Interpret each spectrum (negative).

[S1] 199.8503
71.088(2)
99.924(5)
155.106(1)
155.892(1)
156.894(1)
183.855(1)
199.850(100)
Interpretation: Reads as inorganic or metal-containing ion. Retention time: 4.7 min. Energy setting: 21.5.

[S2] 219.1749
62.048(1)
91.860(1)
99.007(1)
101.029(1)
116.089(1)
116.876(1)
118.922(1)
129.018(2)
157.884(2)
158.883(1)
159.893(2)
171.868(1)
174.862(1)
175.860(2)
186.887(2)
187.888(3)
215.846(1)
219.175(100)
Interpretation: Reads as inorganic or metal-containing ion. Retention time: 4.7 min. Energy setting: 21.5.

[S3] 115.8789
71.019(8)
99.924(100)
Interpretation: Reads as inorganic or metal-containing ion. A better scan would help confirm this. The spectrum may be mixed. Retention time: 4.7 min. Energy setting: 21.5.

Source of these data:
Sample origin: Solanum lycopersicum
Mass spectrometer: Thermo Q Exactive Plus Orbitrap
Treatment: hypoxia (48 h waterlogging)
Extract: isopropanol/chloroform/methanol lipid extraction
Material: roots
Method: C30 reversed phase, negative mode
Strain: Moneymaker
Sample: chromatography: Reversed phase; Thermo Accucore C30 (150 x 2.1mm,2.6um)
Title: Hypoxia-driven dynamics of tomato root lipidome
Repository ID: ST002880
